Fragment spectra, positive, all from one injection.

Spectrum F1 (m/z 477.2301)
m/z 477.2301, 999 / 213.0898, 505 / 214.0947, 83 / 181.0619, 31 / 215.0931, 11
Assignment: Formula candidates: C27H33N4O2S+ (score 0.10, explains 100%). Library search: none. Retention 175 s.

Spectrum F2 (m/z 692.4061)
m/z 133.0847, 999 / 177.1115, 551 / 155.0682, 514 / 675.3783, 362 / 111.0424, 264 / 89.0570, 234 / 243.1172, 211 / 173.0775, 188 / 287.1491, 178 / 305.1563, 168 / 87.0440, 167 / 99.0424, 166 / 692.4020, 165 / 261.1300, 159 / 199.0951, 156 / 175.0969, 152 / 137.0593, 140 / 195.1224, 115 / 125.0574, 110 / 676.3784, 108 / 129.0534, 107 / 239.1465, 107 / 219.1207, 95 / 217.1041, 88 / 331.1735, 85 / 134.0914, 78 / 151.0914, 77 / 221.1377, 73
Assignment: Ion formula probably C30H62NO16+. Confidence 0.52. Retention 206 s.
Fragment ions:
- m/z 692.4020 precursor
- m/z 675.3783 C30H59O16+ loss of NH3
- m/z 331.1735 C16H27O7+
- m/z 305.1563 C14H25O7+
- m/z 287.1491 C17H21NO3+•
- m/z 261.1300 C12H21O6+
- m/z 239.1465 C10H23O6+
- m/z 221.1377 C10H21O5+
- m/z 219.1207 C10H19O5+
- m/z 217.1041 C10H17O5+
- m/z 199.0951 C10H15O4+
- m/z 195.1224 C8H19O5+
- m/z 177.1115 C8H17O4+
- m/z 175.0969 C11H13NO+•
- m/z 155.0682 C8H11O3+
- m/z 137.0593 C8H9O2+
- m/z 133.0847 C6H13O3+
- m/z 129.0534 C6H9O3+
- m/z 111.0424 C6H7O2+
- m/z 99.0424 C5H7O2+
- m/z 87.0440 C4H7O2+

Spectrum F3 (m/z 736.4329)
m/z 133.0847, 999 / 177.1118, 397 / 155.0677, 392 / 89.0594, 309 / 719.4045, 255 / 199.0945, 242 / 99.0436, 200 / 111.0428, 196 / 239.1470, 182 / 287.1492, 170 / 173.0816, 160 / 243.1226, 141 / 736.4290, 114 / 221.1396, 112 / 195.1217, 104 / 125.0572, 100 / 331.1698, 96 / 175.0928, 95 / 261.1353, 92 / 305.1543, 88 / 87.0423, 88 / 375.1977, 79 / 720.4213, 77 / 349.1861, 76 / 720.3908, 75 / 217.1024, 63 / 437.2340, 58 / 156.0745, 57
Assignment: Ion formula probably C32H66NO17+. Confidence 0.57. Retention 211 s.
Fragment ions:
- m/z 736.4290 precursor
- m/z 720.3908 C31H62NO17+ loss of CH4
- m/z 719.4045 C32H63O17+ loss of NH3
- m/z 375.1977 C18H31O8+
- m/z 287.1492 C17H21NO3+•
- m/z 243.1226 C15H17NO2+•
- m/z 239.1470 C10H23O6+
- m/z 221.1396 C13H19NO2+•
- m/z 199.0945 C10H15O4+
- m/z 195.1217 C8H19O5+
- m/z 177.1118 C8H17O4+
- m/z 173.0816 C11H11NO+•
- m/z 133.0847 C6H13O3+
- m/z 111.0428 C6H7O2+
- m/z 99.0436 C5H7O2+
- m/z 89.0594 C4H9O2+
- m/z 87.0423 C4H7O2+

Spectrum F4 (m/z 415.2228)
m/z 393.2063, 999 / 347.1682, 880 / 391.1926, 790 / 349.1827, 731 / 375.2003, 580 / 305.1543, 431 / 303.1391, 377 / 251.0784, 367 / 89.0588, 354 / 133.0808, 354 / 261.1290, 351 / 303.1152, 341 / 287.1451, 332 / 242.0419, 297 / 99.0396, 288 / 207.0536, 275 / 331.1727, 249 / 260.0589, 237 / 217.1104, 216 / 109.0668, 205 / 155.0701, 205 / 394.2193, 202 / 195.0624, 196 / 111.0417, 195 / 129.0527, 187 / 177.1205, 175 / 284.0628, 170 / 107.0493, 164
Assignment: By mass alone: 107.0493 C7H7O+, 89.0588 C4H9O2+. No formula scored well. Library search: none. Retention 218 s.

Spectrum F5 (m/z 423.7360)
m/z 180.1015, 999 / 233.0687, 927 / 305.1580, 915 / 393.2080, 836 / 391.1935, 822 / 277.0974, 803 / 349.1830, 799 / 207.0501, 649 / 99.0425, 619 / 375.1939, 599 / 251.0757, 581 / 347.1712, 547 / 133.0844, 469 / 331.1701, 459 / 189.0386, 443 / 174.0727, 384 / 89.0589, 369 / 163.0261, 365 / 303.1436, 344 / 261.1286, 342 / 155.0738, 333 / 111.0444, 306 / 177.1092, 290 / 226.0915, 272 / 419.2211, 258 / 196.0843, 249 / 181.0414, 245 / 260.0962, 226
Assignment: By mass alone: 89.0589 C4H9O2+. No formula scored well. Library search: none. Retention 219 s.

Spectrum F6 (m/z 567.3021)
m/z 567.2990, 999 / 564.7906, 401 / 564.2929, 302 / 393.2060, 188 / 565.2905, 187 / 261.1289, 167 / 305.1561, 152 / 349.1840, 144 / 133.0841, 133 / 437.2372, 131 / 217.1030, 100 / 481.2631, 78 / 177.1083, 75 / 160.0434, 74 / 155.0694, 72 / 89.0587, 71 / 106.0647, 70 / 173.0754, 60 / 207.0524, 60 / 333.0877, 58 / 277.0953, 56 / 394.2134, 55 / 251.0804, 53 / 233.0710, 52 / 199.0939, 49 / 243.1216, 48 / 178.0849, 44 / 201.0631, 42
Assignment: By mass alone: 106.0647 C7H8N+, 89.0587 C4H9O2+. No formula scored well. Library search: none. Retention 225 s.

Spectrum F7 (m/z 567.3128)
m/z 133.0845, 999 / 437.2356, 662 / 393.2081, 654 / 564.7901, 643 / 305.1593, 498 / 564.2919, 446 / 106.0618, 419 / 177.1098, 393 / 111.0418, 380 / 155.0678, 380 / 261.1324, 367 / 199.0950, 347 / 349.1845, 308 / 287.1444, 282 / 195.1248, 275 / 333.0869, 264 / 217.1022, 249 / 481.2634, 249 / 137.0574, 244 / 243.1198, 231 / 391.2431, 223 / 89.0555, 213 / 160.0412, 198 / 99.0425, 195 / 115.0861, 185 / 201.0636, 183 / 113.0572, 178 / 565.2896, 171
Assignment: Ion formula probably C28H48NaO10+. Confidence 0.56. Retention 226 s.
Possible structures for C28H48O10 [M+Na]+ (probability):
- CC(C)(CC(C)(C)c1ccc(OCCOCCOCCOCCOCCOCCOCCO)cc1)C(=O)O (in silico): 11%
- other: 89%
Fragment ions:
- m/z 437.2356 C20H37O10+
- m/z 349.1845 C16H29O8+
- m/z 287.1444 C12H24NaO6+
- m/z 261.1324 C12H21O6+
- m/z 217.1022 C8H18NaO5+
- m/z 199.0950 C10H15O4+
- m/z 177.1098 C8H17O4+
- m/z 155.0678 C6H12NaO3+
- m/z 133.0845 C6H13O3+
- m/z 113.0572 C4H10NaO2+
- m/z 111.0418 C4H8NaO2+
- m/z 99.0425 C5H7O2+

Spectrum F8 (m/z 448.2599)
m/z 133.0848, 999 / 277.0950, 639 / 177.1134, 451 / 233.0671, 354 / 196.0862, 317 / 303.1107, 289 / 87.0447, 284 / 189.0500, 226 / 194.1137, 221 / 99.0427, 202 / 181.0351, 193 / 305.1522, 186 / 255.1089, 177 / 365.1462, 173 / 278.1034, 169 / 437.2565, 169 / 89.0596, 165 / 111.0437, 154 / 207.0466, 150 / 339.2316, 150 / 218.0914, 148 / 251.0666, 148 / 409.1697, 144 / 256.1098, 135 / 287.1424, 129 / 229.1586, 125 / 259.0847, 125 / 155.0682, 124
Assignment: By mass alone: 111.0437 C6H7O2+, 89.0596 C4H9O2+. No formula scored well. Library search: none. Retention 227 s.

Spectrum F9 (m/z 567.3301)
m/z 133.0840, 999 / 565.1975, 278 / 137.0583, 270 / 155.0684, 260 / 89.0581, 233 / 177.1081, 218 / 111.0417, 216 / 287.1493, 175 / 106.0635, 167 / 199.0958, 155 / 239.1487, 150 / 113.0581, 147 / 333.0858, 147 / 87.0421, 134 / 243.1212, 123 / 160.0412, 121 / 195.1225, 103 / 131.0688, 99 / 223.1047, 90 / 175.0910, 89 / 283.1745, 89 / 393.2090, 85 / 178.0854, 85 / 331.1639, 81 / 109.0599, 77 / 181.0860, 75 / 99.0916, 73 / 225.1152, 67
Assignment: By mass alone: 99.0916 C5H11N2+, 89.0581 C4H9O2+. No formula scored well. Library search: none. Retention 228 s.

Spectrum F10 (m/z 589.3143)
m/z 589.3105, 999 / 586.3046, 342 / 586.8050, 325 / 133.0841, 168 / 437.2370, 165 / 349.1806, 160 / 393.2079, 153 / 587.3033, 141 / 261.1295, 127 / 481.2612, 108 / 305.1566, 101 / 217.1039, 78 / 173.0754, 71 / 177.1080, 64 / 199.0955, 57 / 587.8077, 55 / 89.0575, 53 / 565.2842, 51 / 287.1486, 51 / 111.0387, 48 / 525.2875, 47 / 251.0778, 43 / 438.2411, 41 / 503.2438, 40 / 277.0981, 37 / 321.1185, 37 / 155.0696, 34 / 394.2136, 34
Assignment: By mass alone: 155.0696 C8H11O3+. No formula scored well. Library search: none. Retention 228 s.

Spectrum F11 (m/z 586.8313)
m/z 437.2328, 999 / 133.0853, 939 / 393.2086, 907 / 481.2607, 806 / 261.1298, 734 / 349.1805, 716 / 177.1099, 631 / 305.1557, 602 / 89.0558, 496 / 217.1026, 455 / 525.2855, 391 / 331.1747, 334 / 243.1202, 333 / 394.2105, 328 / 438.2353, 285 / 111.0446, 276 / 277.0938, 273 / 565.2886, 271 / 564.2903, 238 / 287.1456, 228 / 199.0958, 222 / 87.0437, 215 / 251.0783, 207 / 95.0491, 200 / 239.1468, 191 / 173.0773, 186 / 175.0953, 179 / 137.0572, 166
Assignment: By mass alone: 133.0853 C6H13O3+, 95.0491 C6H7O+, 87.0437 C4H7O2+. No formula scored well. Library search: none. Retention 229 s.

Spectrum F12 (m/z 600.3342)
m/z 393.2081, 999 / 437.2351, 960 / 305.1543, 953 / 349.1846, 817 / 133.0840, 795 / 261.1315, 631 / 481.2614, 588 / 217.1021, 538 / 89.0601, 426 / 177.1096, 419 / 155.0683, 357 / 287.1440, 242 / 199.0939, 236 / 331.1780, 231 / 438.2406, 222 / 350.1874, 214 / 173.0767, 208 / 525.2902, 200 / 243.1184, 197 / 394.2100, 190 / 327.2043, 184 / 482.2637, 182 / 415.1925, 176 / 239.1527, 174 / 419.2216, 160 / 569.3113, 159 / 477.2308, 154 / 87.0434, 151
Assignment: By mass alone: 89.0601 C4H9O2+, 87.0434 C4H7O2+. No formula scored well. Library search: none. Retention 230 s.

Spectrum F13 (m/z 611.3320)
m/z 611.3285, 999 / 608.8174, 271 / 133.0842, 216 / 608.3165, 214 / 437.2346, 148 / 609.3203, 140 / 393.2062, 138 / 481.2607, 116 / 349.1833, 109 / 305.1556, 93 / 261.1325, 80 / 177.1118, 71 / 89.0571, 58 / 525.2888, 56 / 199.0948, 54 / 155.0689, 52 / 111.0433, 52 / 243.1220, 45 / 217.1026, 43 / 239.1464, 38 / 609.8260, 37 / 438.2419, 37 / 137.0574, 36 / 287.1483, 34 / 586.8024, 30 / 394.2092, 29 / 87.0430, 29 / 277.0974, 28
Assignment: By mass alone: 87.0430 C4H7O2+. No formula scored well. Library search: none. Retention 231 s.

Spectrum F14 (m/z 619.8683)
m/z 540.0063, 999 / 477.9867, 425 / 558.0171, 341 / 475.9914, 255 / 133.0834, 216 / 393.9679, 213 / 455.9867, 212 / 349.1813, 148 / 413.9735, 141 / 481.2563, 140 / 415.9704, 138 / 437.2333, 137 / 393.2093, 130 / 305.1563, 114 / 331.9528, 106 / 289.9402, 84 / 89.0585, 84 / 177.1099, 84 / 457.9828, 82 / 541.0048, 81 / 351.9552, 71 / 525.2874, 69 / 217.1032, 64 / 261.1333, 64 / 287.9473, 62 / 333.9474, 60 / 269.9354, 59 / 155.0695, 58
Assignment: By mass alone: 155.0695 C8H11O3+, 89.0585 C4H9O2+. No formula scored well. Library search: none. Retention 233 s.

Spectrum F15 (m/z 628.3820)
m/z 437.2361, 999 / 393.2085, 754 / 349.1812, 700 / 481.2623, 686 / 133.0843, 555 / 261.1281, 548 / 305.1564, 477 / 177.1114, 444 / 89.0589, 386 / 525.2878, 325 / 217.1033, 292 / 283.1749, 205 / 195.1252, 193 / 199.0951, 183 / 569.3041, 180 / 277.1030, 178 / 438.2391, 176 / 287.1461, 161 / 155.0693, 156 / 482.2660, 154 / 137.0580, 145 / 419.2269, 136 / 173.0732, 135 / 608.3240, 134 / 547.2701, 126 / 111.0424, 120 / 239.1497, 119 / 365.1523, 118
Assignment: Neutral losses: C3H9N to 569.3041. By mass alone: 89.0589 C4H9O2+. No formula scored well. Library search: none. Retention 234 s.

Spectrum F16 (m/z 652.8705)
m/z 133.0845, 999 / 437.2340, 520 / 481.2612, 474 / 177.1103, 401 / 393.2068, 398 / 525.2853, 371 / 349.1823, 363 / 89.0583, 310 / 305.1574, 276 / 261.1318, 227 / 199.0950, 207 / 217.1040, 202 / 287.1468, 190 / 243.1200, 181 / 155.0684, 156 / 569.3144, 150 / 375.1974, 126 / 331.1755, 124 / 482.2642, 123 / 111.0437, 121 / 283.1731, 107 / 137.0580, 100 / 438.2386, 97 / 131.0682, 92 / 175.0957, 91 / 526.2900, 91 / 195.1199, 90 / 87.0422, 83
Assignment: By mass alone: 111.0437 C6H7O2+, 89.0583 C4H9O2+. No formula scored well. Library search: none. Retention 236 s.

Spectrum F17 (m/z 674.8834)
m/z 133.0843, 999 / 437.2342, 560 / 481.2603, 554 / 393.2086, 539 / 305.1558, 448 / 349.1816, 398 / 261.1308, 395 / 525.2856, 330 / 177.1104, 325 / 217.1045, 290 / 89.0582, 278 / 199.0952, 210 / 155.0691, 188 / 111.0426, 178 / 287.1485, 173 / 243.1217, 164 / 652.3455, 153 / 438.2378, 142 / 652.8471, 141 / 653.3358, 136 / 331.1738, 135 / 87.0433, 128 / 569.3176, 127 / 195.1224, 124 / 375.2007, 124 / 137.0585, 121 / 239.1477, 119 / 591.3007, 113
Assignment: By mass alone: 89.0582 C4H9O2+, 87.0433 C4H7O2+. No formula scored well. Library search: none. Retention 237 s.

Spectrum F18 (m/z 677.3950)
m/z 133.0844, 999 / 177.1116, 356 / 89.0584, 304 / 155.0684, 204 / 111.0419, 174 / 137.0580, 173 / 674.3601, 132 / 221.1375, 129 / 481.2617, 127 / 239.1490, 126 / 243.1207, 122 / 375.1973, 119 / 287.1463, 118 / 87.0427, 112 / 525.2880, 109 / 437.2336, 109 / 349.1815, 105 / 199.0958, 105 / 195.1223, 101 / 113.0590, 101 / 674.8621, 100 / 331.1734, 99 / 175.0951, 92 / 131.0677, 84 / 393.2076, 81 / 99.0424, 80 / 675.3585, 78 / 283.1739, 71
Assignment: By mass alone: 89.0584 C4H9O2+, 87.0427 C4H7O2+. No formula scored well. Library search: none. Retention 239 s.

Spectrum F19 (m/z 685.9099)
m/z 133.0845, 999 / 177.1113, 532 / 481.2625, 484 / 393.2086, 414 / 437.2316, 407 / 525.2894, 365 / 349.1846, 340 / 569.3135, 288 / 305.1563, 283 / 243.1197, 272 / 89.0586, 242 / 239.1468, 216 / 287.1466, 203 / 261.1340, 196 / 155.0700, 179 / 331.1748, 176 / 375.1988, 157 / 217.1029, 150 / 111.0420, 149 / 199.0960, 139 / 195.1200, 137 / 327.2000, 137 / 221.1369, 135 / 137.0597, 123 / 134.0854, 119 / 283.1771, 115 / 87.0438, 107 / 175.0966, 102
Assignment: By mass alone: 155.0700 C8H11O3+, 137.0597 C8H9O2+, 89.0586 C4H9O2+, 87.0438 C4H7O2+. No formula scored well. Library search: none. Retention 240 s.

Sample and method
Organism: Homo sapiens
Acquired on: maXis
Run details: material: plasma
Study: S aureus infection biomarkers
